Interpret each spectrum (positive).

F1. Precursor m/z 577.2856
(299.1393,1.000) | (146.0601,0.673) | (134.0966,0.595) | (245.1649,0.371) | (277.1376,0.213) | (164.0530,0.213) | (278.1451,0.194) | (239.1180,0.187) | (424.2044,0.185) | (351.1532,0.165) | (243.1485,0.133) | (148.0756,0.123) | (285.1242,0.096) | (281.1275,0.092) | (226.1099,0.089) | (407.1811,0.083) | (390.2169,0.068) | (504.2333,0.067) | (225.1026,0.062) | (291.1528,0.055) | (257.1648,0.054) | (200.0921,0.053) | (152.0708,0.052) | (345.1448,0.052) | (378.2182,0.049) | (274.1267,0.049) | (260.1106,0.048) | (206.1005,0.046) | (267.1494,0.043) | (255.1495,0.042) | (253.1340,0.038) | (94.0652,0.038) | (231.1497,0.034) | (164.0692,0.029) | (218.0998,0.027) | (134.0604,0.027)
Fragments with one fitting formula: 152.0708 C8H10NO2+, 134.0966 C9H12N+. Retention 4.6 min.

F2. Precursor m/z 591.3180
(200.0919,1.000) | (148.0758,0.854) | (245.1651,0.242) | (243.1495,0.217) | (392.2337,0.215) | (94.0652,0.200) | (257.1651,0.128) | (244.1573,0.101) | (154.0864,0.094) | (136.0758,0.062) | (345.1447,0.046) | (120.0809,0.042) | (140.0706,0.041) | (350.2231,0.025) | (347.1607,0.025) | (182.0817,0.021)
Likely formula C33H42N4O6 ([M+H]+, ion C33H43N4O6+). Likely class: Tetrapyrroles and derivatives. Retention 4.6 min.
Peaks: m/z 94.0652 C6H8N+; m/z 120.0809 C8H10N+; m/z 136.0758 C8H10NO+; m/z 140.0706 C7H10NO2+; m/z 148.0758 C9H10NO+; m/z 154.0864 C8H12NO2+; m/z 200.0919 C9H14NO4+; m/z 243.1495 C15H19N2O+; m/z 244.1573 C15H20N2O+•; m/z 245.1651 C15H21N2O+; m/z 257.1651 C16H21N2O+; m/z 345.1447 C18H21N2O5+; m/z 392.2337 C24H30N3O2+

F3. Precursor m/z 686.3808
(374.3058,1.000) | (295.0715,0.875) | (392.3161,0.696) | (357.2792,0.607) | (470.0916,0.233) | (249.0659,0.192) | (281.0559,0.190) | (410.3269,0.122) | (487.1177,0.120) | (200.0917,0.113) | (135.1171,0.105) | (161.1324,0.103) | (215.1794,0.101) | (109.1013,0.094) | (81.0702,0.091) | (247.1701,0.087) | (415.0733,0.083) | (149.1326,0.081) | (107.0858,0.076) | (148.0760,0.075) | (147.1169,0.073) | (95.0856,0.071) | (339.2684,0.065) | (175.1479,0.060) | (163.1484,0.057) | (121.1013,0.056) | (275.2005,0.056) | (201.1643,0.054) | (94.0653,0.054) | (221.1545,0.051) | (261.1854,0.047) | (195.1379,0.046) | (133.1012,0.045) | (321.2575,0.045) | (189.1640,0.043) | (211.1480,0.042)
Fragments with one fitting formula: 163.1484 C12H19+, 161.1324 C12H17+, 149.1326 C11H17+, 147.1169 C11H15+, 135.1171 C10H15+, 121.1013 C9H13+, 109.1013 C8H13+, 107.0858 C8H11+, 95.0856 C7H11+, 94.0653 C6H8N+, 81.0702 C6H9+. Retention 4.5 min.

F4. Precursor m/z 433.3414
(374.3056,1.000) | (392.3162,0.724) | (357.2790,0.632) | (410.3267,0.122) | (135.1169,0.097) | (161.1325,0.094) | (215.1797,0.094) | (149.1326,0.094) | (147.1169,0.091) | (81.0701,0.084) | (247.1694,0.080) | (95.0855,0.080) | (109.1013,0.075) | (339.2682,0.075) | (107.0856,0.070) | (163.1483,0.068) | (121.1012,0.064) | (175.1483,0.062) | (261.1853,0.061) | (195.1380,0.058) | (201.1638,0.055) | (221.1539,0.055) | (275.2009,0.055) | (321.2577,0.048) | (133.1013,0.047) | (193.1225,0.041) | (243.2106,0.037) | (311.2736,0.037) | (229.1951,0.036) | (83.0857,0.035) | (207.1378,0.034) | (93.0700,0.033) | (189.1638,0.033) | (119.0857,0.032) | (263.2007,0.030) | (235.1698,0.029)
Fragments with one fitting formula: 163.1483 C12H19+, 161.1325 C12H17+, 149.1326 C11H17+, 147.1169 C11H15+, 135.1169 C10H15+, 121.1012 C9H13+, 109.1013 C8H13+, 107.0856 C8H11+, 95.0855 C7H11+, 81.0701 C6H9+. Formula candidates: C26H45N2O3+ (95% of fragment height). Retention 4.6 min.

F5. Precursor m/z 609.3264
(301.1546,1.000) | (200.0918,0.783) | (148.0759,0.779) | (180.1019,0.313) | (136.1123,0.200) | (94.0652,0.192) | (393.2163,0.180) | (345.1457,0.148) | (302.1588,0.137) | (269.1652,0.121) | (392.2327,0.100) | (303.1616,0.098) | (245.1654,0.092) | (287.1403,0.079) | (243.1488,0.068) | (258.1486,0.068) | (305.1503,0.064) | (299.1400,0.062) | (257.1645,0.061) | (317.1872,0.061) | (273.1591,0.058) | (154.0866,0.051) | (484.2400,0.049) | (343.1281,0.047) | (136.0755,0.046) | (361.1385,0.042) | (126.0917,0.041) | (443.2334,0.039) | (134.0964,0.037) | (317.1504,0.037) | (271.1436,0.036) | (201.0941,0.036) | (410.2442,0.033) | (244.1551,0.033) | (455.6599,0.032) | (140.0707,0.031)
Tentative composition C33H45N4O7+. This scan alone may not settle the call. Retention 4.6 min.
Peaks: m/z 94.0652 C6H8N+; m/z 126.0917 C7H12NO+; m/z 136.0755 C8H10NO+; m/z 136.1123 C9H14N+; m/z 148.0759 C9H10NO+; m/z 154.0866 C8H12NO2+; m/z 180.1019 C10H14NO2+; m/z 200.0918 C9H14NO4+; m/z 243.1488 C15H19N2O+; m/z 245.1654 C15H21N2O+; m/z 257.1645 C16H21N2O+; m/z 258.1486 C16H20NO2+; m/z 269.1652 C17H21N2O+; m/z 273.1591 C16H21N2O2+; m/z 299.1400 C17H19N2O3+; m/z 301.1546 C17H21N2O3+; m/z 305.1503 C16H21N2O4+; m/z 343.1281 C18H19N2O5+; m/z 345.1457 C18H21N2O5+; m/z 361.1385 C18H21N2O6+; m/z 392.2327 C24H30N3O2+; m/z 393.2163 C24H29N2O3+

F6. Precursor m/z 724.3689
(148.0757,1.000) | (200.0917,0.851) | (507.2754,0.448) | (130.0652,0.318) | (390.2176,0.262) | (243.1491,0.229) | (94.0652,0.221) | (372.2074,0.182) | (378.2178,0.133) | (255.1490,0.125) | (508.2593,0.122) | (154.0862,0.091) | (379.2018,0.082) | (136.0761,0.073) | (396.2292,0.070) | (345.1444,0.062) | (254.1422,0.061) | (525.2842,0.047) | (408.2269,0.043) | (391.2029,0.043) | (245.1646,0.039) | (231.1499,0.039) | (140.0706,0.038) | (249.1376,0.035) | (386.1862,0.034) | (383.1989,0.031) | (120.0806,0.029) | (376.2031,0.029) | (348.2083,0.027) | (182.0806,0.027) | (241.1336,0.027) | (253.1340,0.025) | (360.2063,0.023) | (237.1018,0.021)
Fragments with one fitting formula: 154.0862 C8H12NO2+, 136.0761 C8H10NO+, 130.0652 C9H8N+, 94.0652 C6H8N+. Possible markers: 130.0652 (indole methylene). Retention 4.6 min.

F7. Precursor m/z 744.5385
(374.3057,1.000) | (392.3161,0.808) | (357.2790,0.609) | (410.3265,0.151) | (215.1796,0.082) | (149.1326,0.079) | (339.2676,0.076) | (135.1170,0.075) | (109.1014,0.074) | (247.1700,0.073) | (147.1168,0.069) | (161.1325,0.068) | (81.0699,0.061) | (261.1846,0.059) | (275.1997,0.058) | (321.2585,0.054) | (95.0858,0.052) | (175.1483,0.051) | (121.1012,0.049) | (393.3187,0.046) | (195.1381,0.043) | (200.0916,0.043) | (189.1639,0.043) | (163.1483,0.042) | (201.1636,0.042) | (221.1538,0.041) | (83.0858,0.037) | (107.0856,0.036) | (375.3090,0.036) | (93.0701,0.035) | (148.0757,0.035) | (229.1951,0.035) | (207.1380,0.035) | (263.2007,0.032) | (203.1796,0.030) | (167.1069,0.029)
Fragments with one fitting formula: 161.1325 C12H17+, 149.1326 C11H17+, 147.1168 C11H15+, 135.1170 C10H15+, 109.1014 C8H13+, 95.0858 C7H11+, 81.0699 C6H9+. Formula candidates: C42H75NNaO8+ (94% of fragment height). Retention 4.6 min.

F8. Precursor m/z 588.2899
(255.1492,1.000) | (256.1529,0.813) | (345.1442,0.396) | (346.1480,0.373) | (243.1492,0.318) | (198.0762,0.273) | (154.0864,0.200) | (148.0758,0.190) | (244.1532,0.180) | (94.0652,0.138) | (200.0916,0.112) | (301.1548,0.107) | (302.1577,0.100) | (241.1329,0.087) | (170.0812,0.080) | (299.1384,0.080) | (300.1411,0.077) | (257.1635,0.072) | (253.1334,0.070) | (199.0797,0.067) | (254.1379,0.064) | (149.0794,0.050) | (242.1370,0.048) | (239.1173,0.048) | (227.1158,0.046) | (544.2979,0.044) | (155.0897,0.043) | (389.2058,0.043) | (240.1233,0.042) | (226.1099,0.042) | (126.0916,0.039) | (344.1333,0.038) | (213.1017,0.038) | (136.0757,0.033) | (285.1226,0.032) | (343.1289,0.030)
Likely formula C33H38N4O6 ([M+H]+, ion C33H39N4O6+). Likely class: Tetrapyrroles and derivatives. The selected precursor is its M+1 isotope peak. Retention 4.6 min.

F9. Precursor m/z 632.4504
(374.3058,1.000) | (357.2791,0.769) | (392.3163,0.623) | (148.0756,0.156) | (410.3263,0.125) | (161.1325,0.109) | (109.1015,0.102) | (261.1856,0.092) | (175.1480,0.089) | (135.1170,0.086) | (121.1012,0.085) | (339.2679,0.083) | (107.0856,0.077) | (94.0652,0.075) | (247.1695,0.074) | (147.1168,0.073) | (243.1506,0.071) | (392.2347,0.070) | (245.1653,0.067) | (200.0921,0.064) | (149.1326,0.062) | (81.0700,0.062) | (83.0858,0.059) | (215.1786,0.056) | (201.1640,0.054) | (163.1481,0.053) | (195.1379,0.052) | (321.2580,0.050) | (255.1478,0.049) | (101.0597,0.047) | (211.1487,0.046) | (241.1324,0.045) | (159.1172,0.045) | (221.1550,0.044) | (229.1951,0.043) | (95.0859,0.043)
Fragments with one fitting formula: 163.1481 C12H19+, 161.1325 C12H17+, 149.1326 C11H17+, 147.1168 C11H15+, 135.1170 C10H15+, 121.1012 C9H13+, 109.1015 C8H13+, 107.0856 C8H11+, 94.0652 C6H8N+, 83.0858 C6H11+, 81.0700 C6H9+. Formula candidates: C35H63NNaO7+ (90% of fragment height). Retention 4.6 min.

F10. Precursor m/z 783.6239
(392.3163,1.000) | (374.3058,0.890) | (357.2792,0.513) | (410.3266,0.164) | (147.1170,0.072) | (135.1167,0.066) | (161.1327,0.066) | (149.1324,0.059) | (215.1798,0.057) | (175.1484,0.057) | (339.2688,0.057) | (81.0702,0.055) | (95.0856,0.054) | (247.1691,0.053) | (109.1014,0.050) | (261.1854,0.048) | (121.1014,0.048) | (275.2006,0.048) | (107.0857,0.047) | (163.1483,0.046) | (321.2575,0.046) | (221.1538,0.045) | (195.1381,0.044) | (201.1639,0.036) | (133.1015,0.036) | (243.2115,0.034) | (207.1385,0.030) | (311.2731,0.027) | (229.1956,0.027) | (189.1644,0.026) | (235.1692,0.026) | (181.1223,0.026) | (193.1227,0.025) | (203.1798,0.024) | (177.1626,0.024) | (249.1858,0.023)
Tentative composition C48H83N2O6+. Another ion of the same compound would help confirm this. Retention 4.5 min.
Peaks: m/z 81.0702 C6H9+; m/z 95.0856 C7H11+; m/z 107.0857 C8H11+; m/z 109.1014 C8H13+; m/z 121.1014 C9H13+; m/z 135.1167 C10H15+; m/z 147.1170 C11H15+; m/z 149.1324 C11H17+; m/z 161.1327 C12H17+; m/z 163.1483 C12H19+; m/z 175.1484 C13H19+; m/z 195.1381 C12H19O2+; m/z 215.1798 C16H23+; m/z 221.1538 C14H21O2+; m/z 247.1691 C16H23O2+; m/z 261.1854 C17H25O2+; m/z 275.2006 C18H27O2+; m/z 321.2575 C24H33+; m/z 339.2688 C24H35O+; m/z 357.2792 C24H37O2+; m/z 374.3058 C24H40NO2+; m/z 392.3163 C24H42NO3+; m/z 410.3266 C24H44NO4+

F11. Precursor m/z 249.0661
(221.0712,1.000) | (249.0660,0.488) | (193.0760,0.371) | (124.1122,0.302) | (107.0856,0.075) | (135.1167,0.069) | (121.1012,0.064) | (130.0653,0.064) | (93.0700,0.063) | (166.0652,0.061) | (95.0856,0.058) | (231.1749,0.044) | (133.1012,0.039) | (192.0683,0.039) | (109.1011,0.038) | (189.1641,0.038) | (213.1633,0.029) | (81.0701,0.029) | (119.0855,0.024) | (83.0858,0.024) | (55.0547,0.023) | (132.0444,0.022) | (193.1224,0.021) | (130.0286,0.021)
Tentative composition C15H9N2O2+. Retention 4.6 min.
Peaks: m/z 166.0652 C12H8N+; m/z 193.0760 C13H9N2+; m/z 221.0712 C14H9N2O+; m/z 249.0660 precursor
Structure candidates for C15H8N2O2 [M+H]+, most likely first: O=C1C(O)=Cc2ccnc3c2c1nc1ccccc13, p=0.13; indolo[1,2-h][1,7]naphthyridine-6,12-dione, O=C1c2ccccc2-n2c1c1ncccc1cc2=O, p=0.07; Tryptanthrin, O=C1c2ccccc2-n2c1nc1ccccc1c2=O, p=0.05; other, p=0.75

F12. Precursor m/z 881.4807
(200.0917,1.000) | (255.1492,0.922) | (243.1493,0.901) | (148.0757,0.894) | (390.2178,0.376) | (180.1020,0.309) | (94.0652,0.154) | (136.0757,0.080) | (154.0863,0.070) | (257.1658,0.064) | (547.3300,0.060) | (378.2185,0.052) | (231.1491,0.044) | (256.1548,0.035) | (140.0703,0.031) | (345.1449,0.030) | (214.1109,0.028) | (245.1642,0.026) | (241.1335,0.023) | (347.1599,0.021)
Fragments with one fitting formula: 154.0863 C8H12NO2+, 136.0757 C8H10NO+, 94.0652 C6H8N+. Retention 4.6 min.

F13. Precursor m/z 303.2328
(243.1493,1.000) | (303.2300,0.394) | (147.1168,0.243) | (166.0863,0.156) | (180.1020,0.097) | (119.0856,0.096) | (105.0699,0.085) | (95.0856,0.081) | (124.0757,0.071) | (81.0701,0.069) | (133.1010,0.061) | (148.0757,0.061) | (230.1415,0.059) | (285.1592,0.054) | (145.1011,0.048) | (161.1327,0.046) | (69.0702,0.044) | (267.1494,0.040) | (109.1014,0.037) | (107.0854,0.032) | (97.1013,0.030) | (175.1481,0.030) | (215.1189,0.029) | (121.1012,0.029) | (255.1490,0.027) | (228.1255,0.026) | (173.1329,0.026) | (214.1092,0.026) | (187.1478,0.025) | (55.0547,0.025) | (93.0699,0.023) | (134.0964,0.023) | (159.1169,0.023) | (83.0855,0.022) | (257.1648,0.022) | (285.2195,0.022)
Tentative composition C20H31O2+. This scan alone may not settle the call. Retention 4.6 min.

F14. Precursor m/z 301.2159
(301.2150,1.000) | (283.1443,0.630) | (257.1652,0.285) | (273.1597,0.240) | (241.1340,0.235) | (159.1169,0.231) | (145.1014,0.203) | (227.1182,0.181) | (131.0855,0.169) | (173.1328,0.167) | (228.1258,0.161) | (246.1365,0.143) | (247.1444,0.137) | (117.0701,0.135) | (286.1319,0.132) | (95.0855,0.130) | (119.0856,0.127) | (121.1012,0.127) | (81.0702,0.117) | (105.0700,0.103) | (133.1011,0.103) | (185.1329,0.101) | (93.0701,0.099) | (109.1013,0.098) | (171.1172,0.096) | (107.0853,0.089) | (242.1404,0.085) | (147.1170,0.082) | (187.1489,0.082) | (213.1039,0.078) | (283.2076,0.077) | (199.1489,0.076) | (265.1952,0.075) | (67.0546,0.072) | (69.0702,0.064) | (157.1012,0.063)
Tentative composition C20H29O2+. Retention 4.6 min.
Peaks: m/z 67.0546 C5H7+; m/z 69.0702 C5H9+; m/z 81.0702 C6H9+; m/z 93.0701 C7H9+; m/z 95.0855 C7H11+; m/z 105.0700 C8H9+; m/z 107.0853 C8H11+; m/z 109.1013 C8H13+; m/z 117.0701 C9H9+; m/z 119.0856 C9H11+; m/z 121.1012 C9H13+; m/z 131.0855 C10H11+; m/z 133.1011 C10H13+; m/z 145.1014 C11H13+; m/z 147.1170 C11H15+; m/z 157.1012 C12H13+; m/z 159.1169 C12H15+; m/z 171.1172 C13H15+; m/z 173.1328 C13H17+; m/z 185.1329 C14H17+; m/z 187.1489 C14H19+; m/z 199.1489 C15H19+; m/z 265.1952 C20H25+; m/z 301.2150 precursor

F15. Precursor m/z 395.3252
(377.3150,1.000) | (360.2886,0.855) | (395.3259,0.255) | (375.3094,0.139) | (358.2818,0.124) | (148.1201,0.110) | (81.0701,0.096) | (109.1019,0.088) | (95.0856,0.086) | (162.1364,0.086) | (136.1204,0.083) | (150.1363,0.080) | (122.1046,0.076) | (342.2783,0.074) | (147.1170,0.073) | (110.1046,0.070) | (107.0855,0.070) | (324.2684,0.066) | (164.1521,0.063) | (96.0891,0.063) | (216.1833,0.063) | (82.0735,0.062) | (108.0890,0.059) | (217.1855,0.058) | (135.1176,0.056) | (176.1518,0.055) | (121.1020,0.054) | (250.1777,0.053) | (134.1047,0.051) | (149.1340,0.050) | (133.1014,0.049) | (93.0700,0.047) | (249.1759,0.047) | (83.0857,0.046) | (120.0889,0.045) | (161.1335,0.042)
Tentative composition C23H43N2O3+. Retention 4.5 min.

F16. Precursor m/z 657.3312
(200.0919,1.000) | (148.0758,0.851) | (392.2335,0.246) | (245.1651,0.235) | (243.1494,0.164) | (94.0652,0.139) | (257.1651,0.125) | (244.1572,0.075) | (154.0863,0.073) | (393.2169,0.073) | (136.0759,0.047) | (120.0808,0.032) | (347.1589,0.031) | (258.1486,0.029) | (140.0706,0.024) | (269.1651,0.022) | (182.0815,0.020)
Fragments with one fitting formula: 154.0863 C8H12NO2+, 94.0652 C6H8N+. Retention 4.6 min.

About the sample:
Source given for the study: environmental samples
MS platform: Q Exactive
Study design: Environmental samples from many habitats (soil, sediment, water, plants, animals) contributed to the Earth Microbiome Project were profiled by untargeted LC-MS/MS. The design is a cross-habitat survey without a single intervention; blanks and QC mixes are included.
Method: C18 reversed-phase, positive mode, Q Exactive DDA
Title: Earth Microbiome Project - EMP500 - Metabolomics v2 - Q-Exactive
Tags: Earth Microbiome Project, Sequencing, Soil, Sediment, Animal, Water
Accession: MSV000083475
